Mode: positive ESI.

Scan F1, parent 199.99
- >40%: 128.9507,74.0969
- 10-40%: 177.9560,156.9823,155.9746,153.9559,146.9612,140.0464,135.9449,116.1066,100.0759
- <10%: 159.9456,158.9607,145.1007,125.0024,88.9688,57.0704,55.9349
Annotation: Probably not a sample metabolite as such: iron adduct ion, FeC4H13O3Cl+. Confidence 0.94. RT = 193 s

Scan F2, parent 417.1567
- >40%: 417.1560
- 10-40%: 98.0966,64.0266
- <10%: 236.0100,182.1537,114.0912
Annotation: Low-mass fragments fit 114.0912 C6H12NO+, 98.0966 C6H12N+. RT = 191 s

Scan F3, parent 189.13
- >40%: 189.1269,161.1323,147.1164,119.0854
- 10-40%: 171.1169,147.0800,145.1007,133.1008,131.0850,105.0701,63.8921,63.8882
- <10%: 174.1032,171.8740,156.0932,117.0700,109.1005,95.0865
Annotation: No annotation. RT = 182 s

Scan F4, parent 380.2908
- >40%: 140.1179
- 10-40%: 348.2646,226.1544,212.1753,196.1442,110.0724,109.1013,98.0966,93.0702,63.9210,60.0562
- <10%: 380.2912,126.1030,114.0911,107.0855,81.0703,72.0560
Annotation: Low-mass fragments fit 140.1179 C7H14N3+, 114.0911 C6H12NO+, 109.1013 C8H13+, 107.0855 C8H11+, 98.0966 C6H12N+, 93.0702 C7H9+, 81.0703 C6H9+, 72.0560 C2H6N3+. RT = 195 s

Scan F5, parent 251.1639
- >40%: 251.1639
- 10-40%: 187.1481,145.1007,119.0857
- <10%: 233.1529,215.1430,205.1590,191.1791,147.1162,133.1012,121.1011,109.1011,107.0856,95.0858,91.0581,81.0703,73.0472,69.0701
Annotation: Low-mass fragments fit 119.0857 C9H11+, 109.1011 C8H13+, 107.0856 C8H11+, 95.0858 C7H11+, 81.0703 C6H9+, 69.0701 C5H9+. RT = 184 s

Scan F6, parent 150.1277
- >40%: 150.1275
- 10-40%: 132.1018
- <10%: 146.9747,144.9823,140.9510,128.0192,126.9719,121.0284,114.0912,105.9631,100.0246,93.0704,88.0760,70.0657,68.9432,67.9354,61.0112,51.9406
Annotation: Low-mass fragments fit 93.0704 C7H9+, 70.0657 C4H8N+. Possible markers: 70.0657 (proline immonium). RT = 192 s

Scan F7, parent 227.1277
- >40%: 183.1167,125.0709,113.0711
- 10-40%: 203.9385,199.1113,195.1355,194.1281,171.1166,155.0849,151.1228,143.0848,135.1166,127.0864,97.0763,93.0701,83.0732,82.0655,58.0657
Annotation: Low-mass fragments fit 151.1228 C9H15N2+, 97.0763 C5H9N2+, 93.0701 C7H9+, 82.0655 C5H8N+, 58.0657 C3H8N+. RT = 181 s

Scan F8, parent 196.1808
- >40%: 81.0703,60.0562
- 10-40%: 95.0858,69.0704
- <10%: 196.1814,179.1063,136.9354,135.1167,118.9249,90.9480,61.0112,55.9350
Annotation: Low-mass fragments fit 95.0858 C7H11+, 81.0703 C6H9+, 69.0704 C5H9+. RT = 188 s

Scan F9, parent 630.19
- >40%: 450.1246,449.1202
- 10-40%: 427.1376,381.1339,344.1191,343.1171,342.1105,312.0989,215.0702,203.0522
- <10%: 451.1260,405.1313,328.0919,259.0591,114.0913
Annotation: Ion formula probably C29H34NaO14+. The selected precursor is its M+1 isotope peak. Confidence 0.65. RT = 183 s

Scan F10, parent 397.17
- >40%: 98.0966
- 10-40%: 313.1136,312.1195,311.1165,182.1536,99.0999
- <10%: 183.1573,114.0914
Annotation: Low-mass fragments fit 114.0914 C6H12NO+, 98.0966 C6H12N+. RT = 192 s

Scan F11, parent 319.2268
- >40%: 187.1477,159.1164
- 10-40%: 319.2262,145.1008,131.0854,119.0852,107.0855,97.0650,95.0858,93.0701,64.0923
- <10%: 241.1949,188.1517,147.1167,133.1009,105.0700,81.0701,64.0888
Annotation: Low-mass fragments fit 147.1167 C11H15+, 131.0854 C10H11+, 119.0852 C9H11+, 107.0855 C8H11+, 97.0650 C6H9O+, 95.0858 C7H11+, 93.0701 C7H9+, 81.0701 C6H9+. RT = 188 s

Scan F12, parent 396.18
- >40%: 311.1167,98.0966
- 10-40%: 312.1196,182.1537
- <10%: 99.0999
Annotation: Low-mass fragments fit 98.0966 C6H12N+. RT = 191 s

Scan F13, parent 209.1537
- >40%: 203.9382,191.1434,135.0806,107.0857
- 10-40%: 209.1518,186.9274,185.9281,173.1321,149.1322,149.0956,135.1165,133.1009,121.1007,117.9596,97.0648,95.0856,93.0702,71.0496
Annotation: Low-mass fragments fit 149.1322 C11H17+, 135.0806 C9H11O+, 107.0857 C8H11+, 97.0648 C6H9O+, 95.0856 C7H11+, 93.0702 C7H9+, 71.0496 C4H7O+. RT = 199 s

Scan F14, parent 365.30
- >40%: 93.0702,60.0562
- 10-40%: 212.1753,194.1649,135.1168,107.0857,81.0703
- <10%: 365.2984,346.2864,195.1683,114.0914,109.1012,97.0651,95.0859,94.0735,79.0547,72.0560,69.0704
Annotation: Ion formula probably C21H38N3O2+. The selected precursor is its M+1 isotope peak. Confidence 0.58. RT = 187 s

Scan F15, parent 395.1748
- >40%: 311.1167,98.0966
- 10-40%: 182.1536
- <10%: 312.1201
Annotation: Low-mass fragments fit 98.0966 C6H12N+. RT = 193 s

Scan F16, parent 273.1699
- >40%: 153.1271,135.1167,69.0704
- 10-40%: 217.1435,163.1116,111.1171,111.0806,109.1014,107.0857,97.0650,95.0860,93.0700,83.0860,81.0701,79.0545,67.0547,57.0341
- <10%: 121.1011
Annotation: Low-mass fragments fit 111.1171 C8H15+, 111.0806 C7H11O+, 109.1014 C8H13+, 107.0857 C8H11+, 97.0650 C6H9O+, 95.0860 C7H11+, 93.0700 C7H9+, 83.0860 C6H11+, 81.0701 C6H9+, 79.0545 C6H7+, 69.0704 C5H9+, 67.0547 C5H7+. RT = 181 s

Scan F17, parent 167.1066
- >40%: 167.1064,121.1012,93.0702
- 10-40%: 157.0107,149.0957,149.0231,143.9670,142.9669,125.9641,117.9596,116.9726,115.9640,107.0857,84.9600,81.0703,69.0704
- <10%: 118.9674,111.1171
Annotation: Low-mass fragments fit 111.1171 C8H15+, 107.0857 C8H11+, 93.0702 C7H9+, 81.0703 C6H9+, 69.0704 C5H9+. RT = 193 s

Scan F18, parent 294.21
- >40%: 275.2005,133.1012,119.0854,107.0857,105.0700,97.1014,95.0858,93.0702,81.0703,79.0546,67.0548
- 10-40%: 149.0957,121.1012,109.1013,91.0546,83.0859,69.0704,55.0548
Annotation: Low-mass fragments fit 93.0702 C7H9+, 91.0546 C7H7+, 83.0859 C6H11+, 81.0703 C6H9+, 79.0546 C6H7+, 69.0704 C5H9+, 67.0548 C5H7+. Possible markers: 91.0546 (benzyl or tropylium). RT = 200 s

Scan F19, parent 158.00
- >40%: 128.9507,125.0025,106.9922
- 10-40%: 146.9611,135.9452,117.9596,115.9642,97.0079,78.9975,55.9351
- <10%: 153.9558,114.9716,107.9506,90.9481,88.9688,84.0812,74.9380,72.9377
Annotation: Reads as inorganic or metal-containing ion. Confidence 0.80. RT = 183 s

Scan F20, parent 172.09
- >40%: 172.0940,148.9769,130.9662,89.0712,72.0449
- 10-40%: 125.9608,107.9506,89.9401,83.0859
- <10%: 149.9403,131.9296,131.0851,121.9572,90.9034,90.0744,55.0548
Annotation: Low-mass fragments fit 83.0859 C6H11+. RT = 190 s

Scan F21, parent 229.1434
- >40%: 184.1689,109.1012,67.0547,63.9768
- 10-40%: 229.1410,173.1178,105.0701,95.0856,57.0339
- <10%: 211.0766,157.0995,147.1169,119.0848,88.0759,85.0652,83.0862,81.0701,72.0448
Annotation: Low-mass fragments fit 173.1178 C9H17O3+, 109.1012 C8H13+, 95.0856 C7H11+, 85.0652 C5H9O+, 81.0701 C6H9+, 67.0547 C5H7+, 57.0339 C3H5O+. RT = 191 s

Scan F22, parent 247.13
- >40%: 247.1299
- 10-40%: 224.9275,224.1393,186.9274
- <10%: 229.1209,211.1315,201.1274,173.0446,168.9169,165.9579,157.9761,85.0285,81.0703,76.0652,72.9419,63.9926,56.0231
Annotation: Low-mass fragments fit 173.0446 C7H9O5+, 85.0285 C4H5O2+, 81.0703 C6H9+. RT = 181 s

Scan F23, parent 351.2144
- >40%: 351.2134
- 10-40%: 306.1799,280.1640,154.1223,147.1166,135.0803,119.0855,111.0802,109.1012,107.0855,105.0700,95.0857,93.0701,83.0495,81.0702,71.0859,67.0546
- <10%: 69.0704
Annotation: Low-mass fragments fit 147.1166 C11H15+, 135.0803 C9H11O+, 119.0855 C9H11+, 111.0802 C7H11O+, 109.1012 C8H13+, 107.0855 C8H11+, 105.0700 C8H9+, 95.0857 C7H11+, 93.0701 C7H9+, 83.0495 C5H7O+, 81.0702 C6H9+, 71.0859 C5H11+, 69.0704 C5H9+, 67.0546 C5H7+. RT = 202 s

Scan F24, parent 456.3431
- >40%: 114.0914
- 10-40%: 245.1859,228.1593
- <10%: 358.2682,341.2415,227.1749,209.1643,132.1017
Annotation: Low-mass fragments fit 132.1017 C6H14NO2+, 114.0914 C6H12NO+. RT = 184 s

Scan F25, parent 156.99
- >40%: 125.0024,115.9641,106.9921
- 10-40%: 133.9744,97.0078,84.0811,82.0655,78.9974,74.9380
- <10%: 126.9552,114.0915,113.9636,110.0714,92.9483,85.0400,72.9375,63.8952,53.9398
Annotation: No confident match or formula. RT = 194 s

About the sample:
Sample origin: Euphorbiaceae
MS platform: Q-Exactive Plus
Study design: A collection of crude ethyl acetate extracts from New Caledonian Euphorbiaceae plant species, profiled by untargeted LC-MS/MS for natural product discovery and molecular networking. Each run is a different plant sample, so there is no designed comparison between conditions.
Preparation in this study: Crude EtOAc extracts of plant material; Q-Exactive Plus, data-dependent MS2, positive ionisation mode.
Material: plant crude extract
Setting: New Caledonia
Method: Q-Exactive Plus, ddMS2, positive mode
Extract: ethyl acetate
Dataset: New Caledonian Euphorbiaceae part1
Keywords: euphorbiaceae, new-caledonia
Accession: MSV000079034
